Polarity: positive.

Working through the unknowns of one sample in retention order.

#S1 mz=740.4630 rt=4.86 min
- 87.044; 0.19 = C4H7O2+
- 89.060; 1.00 = C4H9O2+ (*CCOCCO)
- 131.070; 0.05 = C6H11O3+
- 133.086; 0.60
- 177.112; 0.16 = C8H17O4+ (*CCOCCOCCOCCO)
-> [M+NH4]+ of C32H66O17, probably HO-PEG16-OH, OCCOCCOCCOCCOCCOCCOCCOCCOCCOCCOCCOCCOCCOCCOCCOCCO.
Possible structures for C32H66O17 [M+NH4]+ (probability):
- HO-PEG16-OH, OCCOCCOCCOCCOCCOCCOCCOCCOCCOCCOCCOCCOCCOCCOCCOCCO, p=0.84
- none of these, p=0.16

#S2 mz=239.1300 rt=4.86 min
- 107.085; 0.42 = C8H11+
- 119.085; 0.41 = C9H11+
- 123.080; 0.39 = C8H11O+
- 133.101; 0.53
- 135.080; 0.35 = C9H11O+
- 151.111; 0.34 = C10H15O+ (C3H4O3 lost)
- 161.096; 0.53 = C11H13O+ (C2H6O3 lost)
- 175.050; 0.82
- 175.111; 0.69 = C12H15O+ (CH2O2 + H2O lost)
- 179.106; 0.66 = C11H15O2+ (C2H4O2 lost)
- 193.122; 0.62 = C12H17O2+ (CH2O2 lost)
- 203.106; 0.47 = C13H15O2+ (2 H2O lost)
- 221.117; 1.00 = C13H17O3+ (H2O lost)
- 239.127; 0.74 = C13H19O4+ precursor
-> Ion formula probably C13H19O4+.

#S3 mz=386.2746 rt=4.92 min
- 89.060; 0.15 = C4H9O2+
- 103.075; 1.00 = C5H11O2+
- 133.086; 0.07
- 147.101; 0.70 = C7H15O3+
- 259.132; 0.06
- 287.126; 0.09
- 305.137; 0.12
- 323.147; 0.07
- 333.132; 0.13
- 333.168; 0.08
- 351.142; 0.20
- 351.180; 0.07
- 369.153; 0.08
- 369.247; 0.08 = C17H37O8+ (NH3 lost)
-> [M+NH4]+ of C17H36O8; a weak lead is 1,3-bis[2-[2-(2-methoxyethoxy)ethoxy]ethoxy]propane, COCCOCCOCCOCCCOCCOCCOCCOC or something close to it.
Possible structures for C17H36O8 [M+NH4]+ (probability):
- CCOCCOCCOCCOCCOCCOCCOCCOC, p=0.09
- 1,3-bis[2-[2-(2-methoxyethoxy)ethoxy]ethoxy]propane, COCCOCCOCCOCCCOCCOCCOCCOC, p=0.08
- none of these, p=0.83

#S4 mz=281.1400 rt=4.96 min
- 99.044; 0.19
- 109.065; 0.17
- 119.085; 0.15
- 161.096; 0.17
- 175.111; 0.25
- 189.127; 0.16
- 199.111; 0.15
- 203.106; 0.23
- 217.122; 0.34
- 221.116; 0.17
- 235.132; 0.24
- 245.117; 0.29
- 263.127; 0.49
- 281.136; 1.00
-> Small ions: 119.085 C9H11+, 109.065 C7H9O+, 99.044 C5H7O2+.

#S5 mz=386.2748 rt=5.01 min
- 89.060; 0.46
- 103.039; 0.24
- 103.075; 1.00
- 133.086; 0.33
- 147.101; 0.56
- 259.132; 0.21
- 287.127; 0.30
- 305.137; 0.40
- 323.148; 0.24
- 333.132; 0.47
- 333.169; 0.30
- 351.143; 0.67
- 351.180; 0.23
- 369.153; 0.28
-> [M+NH4]+ of C17H36O8; a weak lead is 1,3-bis[2-[2-(2-methoxyethoxy)ethoxy]ethoxy]propane, COCCOCCOCCOCCCOCCOCCOCCOC or something close to it. Some main peaks are unassigned, so the spectrum may be mixed.

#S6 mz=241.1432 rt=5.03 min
- 99.044; 1.00 = C5H7O2+
- 107.085; 0.50 = C8H11+
- 109.065; 0.38 = C7H9O+
- 121.101; 0.71
- 123.080; 0.59 = C8H11O+
- 145.101; 0.40
- 149.096; 0.36 = C10H13O+ (C3H8O3 lost)
- 163.111; 0.65 = C11H15O+ (C2H6O3 lost)
- 177.127; 0.43 = C12H17O+ (CH2O2 + H2O lost)
- 181.086; 0.35 = C10H13O3+ (C3H8O lost)
- 181.122; 0.99 = C11H17O2+ (C2H4O2 lost)
- 205.122; 0.56 = C13H17O2+ (2 H2O lost)
- 223.132; 0.77 = C13H19O3+ (H2O lost)
- 241.142; 0.52 = C13H21O4+ precursor
-> Ion C13H21O4+, likely [M+H]+ of C13H20O4; structure open. A better scan would help confirm this.

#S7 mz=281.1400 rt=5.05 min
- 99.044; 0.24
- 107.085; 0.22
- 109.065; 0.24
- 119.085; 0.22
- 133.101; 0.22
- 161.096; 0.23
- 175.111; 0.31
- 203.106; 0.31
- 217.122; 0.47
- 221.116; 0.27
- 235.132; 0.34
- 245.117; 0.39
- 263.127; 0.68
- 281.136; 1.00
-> Small ions: 119.085 C9H11+, 109.065 C7H9O+, 107.085 C8H11+, 99.044 C5H7O2+.

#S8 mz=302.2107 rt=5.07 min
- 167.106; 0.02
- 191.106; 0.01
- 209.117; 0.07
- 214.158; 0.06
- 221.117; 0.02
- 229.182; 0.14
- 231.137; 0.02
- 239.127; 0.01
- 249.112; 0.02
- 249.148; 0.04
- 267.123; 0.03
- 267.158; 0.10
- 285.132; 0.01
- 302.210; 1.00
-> No confident match or formula.

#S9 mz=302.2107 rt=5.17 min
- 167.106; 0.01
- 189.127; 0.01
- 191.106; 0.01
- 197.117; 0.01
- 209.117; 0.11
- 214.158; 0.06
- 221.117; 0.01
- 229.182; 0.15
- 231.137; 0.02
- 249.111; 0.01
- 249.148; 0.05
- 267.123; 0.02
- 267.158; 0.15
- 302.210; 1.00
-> Unknown.

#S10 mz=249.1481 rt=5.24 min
- 87.044; 0.40 = C4H7O2+
- 119.085; 0.37 = C9H11+
- 145.101; 0.49
- 161.096; 0.35 = C11H13O+ (C4H8O2 lost)
- 185.132; 0.39 = C14H17+ (CH2O2 + H2O lost)
- 189.090; 0.36 = C12H13O2+ (C3H8O lost)
- 189.127; 0.53 = C13H17O+ (C2H4O2 lost)
- 191.106; 0.35 = C12H15O2+ (C3H6O lost)
- 203.107; 0.70 = C13H15O2+ (C2H6O lost)
- 203.142; 0.49 = C14H19O+ (CH2O2 lost)
- 231.065; 0.40
- 231.101; 0.41
- 231.137; 0.82 = C15H19O2+ (H2O lost)
- 249.148; 1.00 = C15H21O3+ precursor
-> Ion C15H21O3+, likely [M+H]+ of C15H20O3; structure open.

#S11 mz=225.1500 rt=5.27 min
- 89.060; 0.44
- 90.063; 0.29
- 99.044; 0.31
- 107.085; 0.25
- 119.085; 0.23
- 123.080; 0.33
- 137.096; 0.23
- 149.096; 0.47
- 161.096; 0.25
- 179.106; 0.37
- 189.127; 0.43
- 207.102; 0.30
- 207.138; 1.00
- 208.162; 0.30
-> Small ions: 149.096 C10H13O+, 137.096 C9H13O+, 123.080 C8H11O+, 119.085 C9H11+, 107.085 C8H11+, 99.044 C5H7O2+, 89.060 C4H9O2+.

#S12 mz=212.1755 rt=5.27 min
- 152.143; 0.36 = C10H18N+ (CH4N2O lost)
- 170.154; 1.00 = C10H20NO+ (CH2N2 lost)
- 212.175; 0.88 = C11H22N3O+ precursor
-> Ion C11H22N3O+, likely [M+H]+ of C11H21N3O; structure open.

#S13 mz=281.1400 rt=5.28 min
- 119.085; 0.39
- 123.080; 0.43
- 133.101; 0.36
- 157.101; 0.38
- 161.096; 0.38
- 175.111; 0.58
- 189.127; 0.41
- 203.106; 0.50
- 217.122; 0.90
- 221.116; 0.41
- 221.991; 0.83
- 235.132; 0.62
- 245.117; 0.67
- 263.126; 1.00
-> Small ions: 157.101 C12H13+, 123.080 C8H11O+, 119.085 C9H11+.

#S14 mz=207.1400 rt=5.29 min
- 89.060; 1.00
- 101.096; 0.13 = C6H13O+
- 105.070; 0.12 = C8H9+
- 119.085; 0.14 = C9H11+ (C4H8O2 lost)
- 123.080; 0.12 = C8H11O+ (C5H8O lost)
- 133.086; 0.14
- 133.101; 0.16
- 147.117; 0.12 = C11H15+ (C2H4O2 lost)
- 149.096; 0.20 = C10H13O+ (C3H6O lost)
- 151.096; 0.09
- 161.096; 0.11 = C11H13O+ (C2H6O lost)
- 161.132; 0.14 = C12H17+ (CH2O2 lost)
- 189.127; 0.21 = C13H17O+ (H2O lost)
- 207.137; 0.29 = C13H19O2+ precursor
-> Ion C13H19O2+, likely [M+H]+ of C13H18O2; structure open.

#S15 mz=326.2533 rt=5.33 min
- 99.080; 0.04 = C6H11O+
- 115.075; 0.06 = C6H11O2+
- 117.091; 1.00 = C6H13O2+
- 175.133; 0.31 = C9H19O3+
- 193.143; 0.08 = C9H21O4+
- 233.174; 0.05 = C12H25O4+ (C3H11NO2 lost)
- 309.226; 0.42 = C15H33O6+ (NH3 lost)
-> [M+NH4]+ of C15H32O6; a weak lead is PPG (5), CC(O)COC(C)COC(C)COC(C)COC(C)CO or something close to it.
Possible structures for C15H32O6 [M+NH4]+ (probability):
- PPG (5), CC(O)COC(C)COC(C)COC(C)COC(C)CO, p=0.33
- OCCCOCCCOCCCOCCCOCCCO, p=0.22
- CC(O)COCC(C)OCC(C)OCC(C)OCC(C)O (in silico), p=0.06
- CC(O)COC(C)COCC(C)OCC(C)OCC(C)O, p=0.04
- CC(O)COCC(C)OC(C)COCC(C)OC(C)CO, p=0.03
- none of these, p=0.32

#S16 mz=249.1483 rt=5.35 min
- 105.070; 0.36 = C8H9+
- 119.085; 0.39 = C9H11+
- 133.101; 0.35
- 137.132; 0.37 = C10H17+
- 145.101; 0.45
- 161.096; 0.37 = C11H13O+ (C4H8O2 lost)
- 189.090; 0.41 = C12H13O2+ (C3H8O lost)
- 189.127; 0.44 = C13H17O+ (C2H4O2 lost)
- 203.109; 1.00
- 203.142; 0.51 = C14H19O+ (CH2O2 lost)
- 213.093; 0.41
- 231.101; 0.51
- 231.138; 0.81 = C15H19O2+ (H2O lost)
- 249.148; 0.91 = C15H21O3+ precursor
-> Composition C15H21O3+; not identified further.

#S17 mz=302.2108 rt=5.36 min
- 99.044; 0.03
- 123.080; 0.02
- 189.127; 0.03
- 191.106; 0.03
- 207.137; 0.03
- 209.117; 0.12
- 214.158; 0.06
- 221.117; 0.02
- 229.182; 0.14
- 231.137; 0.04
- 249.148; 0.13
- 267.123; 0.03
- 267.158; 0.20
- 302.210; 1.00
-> Small ions: 123.080 C8H11O+, 99.044 C5H7O2+.

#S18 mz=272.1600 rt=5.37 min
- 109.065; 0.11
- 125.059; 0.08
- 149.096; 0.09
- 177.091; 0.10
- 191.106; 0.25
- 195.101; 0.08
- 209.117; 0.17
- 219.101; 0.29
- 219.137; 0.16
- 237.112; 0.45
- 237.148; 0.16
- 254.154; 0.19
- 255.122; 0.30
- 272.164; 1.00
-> Small ions: 149.096 C10H13O+, 125.059 C7H9O2+, 109.065 C7H9O+.

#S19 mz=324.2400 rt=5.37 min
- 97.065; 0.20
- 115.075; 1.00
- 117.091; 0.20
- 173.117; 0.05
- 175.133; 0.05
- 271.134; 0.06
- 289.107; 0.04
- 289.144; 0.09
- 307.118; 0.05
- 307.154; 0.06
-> Small ions: 117.091 C6H13O2+, 115.075 C6H11O2+, 97.065 C6H9O+.

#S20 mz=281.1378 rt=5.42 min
- 107.085; 0.24 = C8H11+
- 175.111; 0.30 = C12H15O+
- 189.127; 0.27 = C13H17O+ (C2H4O4 lost)
- 203.106; 0.28 = C13H15O2+ (C2H6O3 lost)
- 217.122; 0.55 = C14H17O2+ (CH2O2 + H2O lost)
- 221.991; 1.00
- 222.148; 0.39
- 235.132; 0.47 = C14H19O3+ (CH2O2 lost)
- 245.117; 0.37 = C15H17O3+ (2 H2O lost)
- 246.120; 0.35
- 263.127; 0.65 = C15H19O4+ (H2O lost)
- 263.163; 0.25
- 264.159; 0.25
- 281.136; 0.65 = C15H21O5+ precursor
-> Ion C15H21O5+, likely [M+H]+ of C15H20O5; structure open.

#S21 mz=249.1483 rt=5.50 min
- 95.085; 0.43 = C7H11+
- 115.075; 0.40 = C6H11O2+
- 119.085; 0.43 = C9H11+
- 133.101; 0.52
- 137.132; 0.71 = C10H17+
- 145.101; 0.55
- 175.111; 0.42 = C12H15O+ (C3H6O2 lost)
- 189.090; 0.43 = C12H13O2+ (C3H8O lost)
- 189.127; 0.62 = C13H17O+ (C2H4O2 lost)
- 203.108; 0.88
- 203.142; 0.58 = C14H19O+ (CH2O2 lost)
- 231.101; 0.59
- 231.138; 0.79 = C15H19O2+ (H2O lost)
- 249.148; 1.00 = C15H21O3+ precursor
-> Ion C15H21O3+, likely [M+H]+ of C15H20O3; structure open.
Possible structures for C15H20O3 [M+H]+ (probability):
- CC1=C2CC3OC3(C)C2CC2C(C1)OC(=O)C2C, p=0.07
- parthenolide, C=C1C(=O)OC2C1CCC(C)=CCCC1(C)OC21, p=0.07
- none of these, p=0.86

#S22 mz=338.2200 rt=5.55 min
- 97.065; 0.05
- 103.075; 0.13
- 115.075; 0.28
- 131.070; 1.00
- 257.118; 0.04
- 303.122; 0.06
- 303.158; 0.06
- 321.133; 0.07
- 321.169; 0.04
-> Small ions: 131.070 C6H11O3+, 115.075 C6H11O2+, 103.075 C5H11O2+, 97.065 C6H9O+.

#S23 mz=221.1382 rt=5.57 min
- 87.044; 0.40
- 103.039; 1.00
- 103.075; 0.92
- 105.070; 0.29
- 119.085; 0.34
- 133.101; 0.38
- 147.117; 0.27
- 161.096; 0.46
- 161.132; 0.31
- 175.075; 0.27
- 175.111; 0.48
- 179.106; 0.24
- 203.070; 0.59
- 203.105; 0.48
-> Ion C10H21O5+, likely [M+H]+ of C10H20O5; structure open.

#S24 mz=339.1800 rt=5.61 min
- 81.070; 0.17 = C6H9+
- 95.085; 0.14 = C7H11+
- 103.075; 0.14 = C5H11O2+
- 107.085; 0.16 = C8H11+
- 109.065; 0.14 = C7H9O+
- 109.101; 0.16 = C8H13+
- 115.075; 0.17 = C6H11O2+
- 123.116; 0.16 = C9H15+
- 131.070; 1.00 = C6H11O3+
- 132.073; 0.62
- 133.101; 0.14
- 303.158; 0.23 = C18H23O4+ (2 H2O lost)
- 321.169; 0.22 = C18H25O5+ (H2O lost)
- 339.177; 0.48 = C18H27O6+ precursor
-> Ion C18H27O6+, likely [M+H]+ of C18H26O6; structure open.

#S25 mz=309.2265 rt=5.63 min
- 81.070; 0.53 = C6H9+
- 93.070; 0.57 = C7H9+
- 99.080; 0.84 = C6H11O+
- 107.085; 0.57 = C8H11+
- 117.091; 1.00 = C6H13O2+
- 119.085; 0.54 = C9H11+
- 121.101; 0.90
- 133.101; 0.49
- 145.101; 0.59
- 155.070; 0.51 = C8H11O3+
- 245.153; 0.56
- 273.148; 0.73
- 291.122; 0.59
- 291.158; 0.94
-> Ion C15H33O6+, likely [M+H]+ of C15H32O6; structure open. A better scan would help confirm this.

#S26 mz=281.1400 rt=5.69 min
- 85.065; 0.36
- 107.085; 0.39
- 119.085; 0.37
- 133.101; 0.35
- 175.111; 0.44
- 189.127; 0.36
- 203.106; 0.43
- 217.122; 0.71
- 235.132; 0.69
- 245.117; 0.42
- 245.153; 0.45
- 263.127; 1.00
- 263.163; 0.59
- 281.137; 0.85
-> Small ions: 119.085 C9H11+, 107.085 C8H11+, 85.065 C5H9O+.

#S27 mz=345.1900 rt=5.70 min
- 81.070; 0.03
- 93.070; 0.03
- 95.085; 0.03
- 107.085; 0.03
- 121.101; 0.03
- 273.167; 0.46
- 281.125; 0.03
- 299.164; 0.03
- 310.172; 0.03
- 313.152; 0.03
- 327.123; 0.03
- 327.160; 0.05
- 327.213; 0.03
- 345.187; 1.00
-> Small ions: 107.085 C8H11+, 95.085 C7H11+, 93.070 C7H9+, 81.070 C6H9+.

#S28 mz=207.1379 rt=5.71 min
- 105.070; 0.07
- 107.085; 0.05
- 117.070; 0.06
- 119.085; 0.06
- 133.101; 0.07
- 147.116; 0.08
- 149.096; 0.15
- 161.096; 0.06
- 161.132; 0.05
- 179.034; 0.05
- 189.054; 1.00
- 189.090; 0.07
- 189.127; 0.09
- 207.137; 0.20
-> Composition C13H19O2+; not identified further. Some main peaks are unassigned, so the spectrum may be mixed.

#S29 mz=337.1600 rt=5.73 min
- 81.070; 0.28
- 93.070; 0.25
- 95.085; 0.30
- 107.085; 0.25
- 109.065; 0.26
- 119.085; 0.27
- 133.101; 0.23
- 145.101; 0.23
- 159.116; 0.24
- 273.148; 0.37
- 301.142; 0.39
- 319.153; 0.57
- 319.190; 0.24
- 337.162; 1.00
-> Probably not a sample metabolite as such: calcium adduct ion, CaC13H31NO4S+. A better scan would help confirm this.
